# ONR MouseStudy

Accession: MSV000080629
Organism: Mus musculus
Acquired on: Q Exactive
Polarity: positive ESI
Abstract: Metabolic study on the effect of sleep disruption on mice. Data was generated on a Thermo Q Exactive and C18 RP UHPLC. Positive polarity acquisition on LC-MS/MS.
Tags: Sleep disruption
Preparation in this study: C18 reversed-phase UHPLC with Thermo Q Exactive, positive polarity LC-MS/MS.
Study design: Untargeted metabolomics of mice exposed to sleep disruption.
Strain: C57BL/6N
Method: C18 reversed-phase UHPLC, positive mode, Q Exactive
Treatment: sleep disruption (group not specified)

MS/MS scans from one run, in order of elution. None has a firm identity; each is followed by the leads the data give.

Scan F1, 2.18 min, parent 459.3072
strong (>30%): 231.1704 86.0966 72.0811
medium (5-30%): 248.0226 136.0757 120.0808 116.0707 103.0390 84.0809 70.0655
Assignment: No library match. Ranked ion formulas (unconfirmed): C23H43N2O7+ 0.10. Low-mass fragments fit 120.0808 C8H10N+, 116.0707 C5H10NO2+, 103.0390 C4H7O3+, 86.0966 C5H12N+, 84.0809 C5H10N+, 72.0811 C4H10N+, 70.0655 C4H8N+. Commonly read as 86.0966 (leucine or isoleucine immonium), 84.0809 (lysine or pipecolate immonium), 70.0655 (proline immonium), though other structures fit.

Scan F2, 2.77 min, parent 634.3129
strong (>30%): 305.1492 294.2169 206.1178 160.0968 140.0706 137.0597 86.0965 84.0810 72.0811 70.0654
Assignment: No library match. No confident formula. Low-mass fragments fit 86.0965 C5H12N+, 84.0810 C5H10N+, 72.0811 C4H10N+, 70.0654 C4H8N+. Commonly read as 86.0965 (leucine or isoleucine immonium), 84.0810 (lysine or pipecolate immonium), 70.0654 (proline immonium), though other structures fit.

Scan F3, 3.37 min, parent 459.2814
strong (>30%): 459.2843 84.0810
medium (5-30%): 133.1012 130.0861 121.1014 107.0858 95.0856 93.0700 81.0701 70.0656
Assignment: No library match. No confident formula. Low-mass fragments fit 107.0858 C8H11+, 95.0856 C7H11+, 93.0700 C7H9+, 84.0810 C5H10N+, 81.0701 C6H9+, 70.0656 C4H8N+. Commonly read as 84.0810 (lysine or pipecolate immonium), 70.0656 (proline immonium), though other structures fit.

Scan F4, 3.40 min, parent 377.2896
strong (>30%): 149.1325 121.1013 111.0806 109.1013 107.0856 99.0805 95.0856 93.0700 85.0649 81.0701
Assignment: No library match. No confident formula. Low-mass fragments fit 149.1325 C11H17+, 109.1013 C8H13+, 107.0856 C8H11+, 95.0856 C7H11+, 93.0700 C7H9+, 81.0701 C6H9+.

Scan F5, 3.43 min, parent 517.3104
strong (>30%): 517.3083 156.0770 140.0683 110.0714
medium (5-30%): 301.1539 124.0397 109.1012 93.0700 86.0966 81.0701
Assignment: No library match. No confident formula. Low-mass fragments fit 124.0397 C6H6NO2+, 109.1012 C8H13+, 93.0700 C7H9+, 86.0966 C5H12N+, 81.0701 C6H9+.

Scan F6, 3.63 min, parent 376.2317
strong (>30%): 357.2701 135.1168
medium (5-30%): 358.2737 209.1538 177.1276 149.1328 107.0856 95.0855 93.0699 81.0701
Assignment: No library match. No confident formula. Low-mass fragments fit 149.1328 C11H17+, 135.1168 C10H15+, 107.0856 C8H11+, 95.0855 C7H11+, 93.0699 C7H9+, 81.0701 C6H9+.

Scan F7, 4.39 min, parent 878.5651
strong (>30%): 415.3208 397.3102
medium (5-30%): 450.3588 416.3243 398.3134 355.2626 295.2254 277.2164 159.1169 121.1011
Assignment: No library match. No confident formula. Low-mass fragments fit 159.1169 C12H15+.

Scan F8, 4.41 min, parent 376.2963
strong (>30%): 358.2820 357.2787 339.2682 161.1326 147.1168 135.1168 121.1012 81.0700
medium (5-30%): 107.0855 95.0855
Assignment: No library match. Ranked ion formulas (unconfirmed): C22H38N3O2+ 0.82. The first would be C22H37N3O2 as [M+H]+. If C22H38N3O2+: peaks explained: 161.1326 C12H17+, 147.1168 C11H15+, 135.1168 C10H15+, 107.0855 C8H11+, 95.0855 C7H11+, 81.0700 C6H9+.

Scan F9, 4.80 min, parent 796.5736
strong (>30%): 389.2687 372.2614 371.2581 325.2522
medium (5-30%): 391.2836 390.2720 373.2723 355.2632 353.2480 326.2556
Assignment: Best ion formula, uncertain: C48H78NO8+.
Candidates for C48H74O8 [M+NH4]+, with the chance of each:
13% CC(CCC(=O)O)C1CCC2C3CCC4CC(OC(=O)CCC(C)C5CCC6C7C(O)CC8CC(O)CCC8(C)C7CC(=O)C56C)CCC4(C)C3CC(=O)C12C (in silico)
87% not listed
Fragment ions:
325.2522: C23H33O+
353.2480: C24H33O2+
355.2632: C24H35O2+
371.2581: C24H35O3+
373.2723: C24H37O3+
389.2687: C24H37O4+
391.2836: C24H39O4+
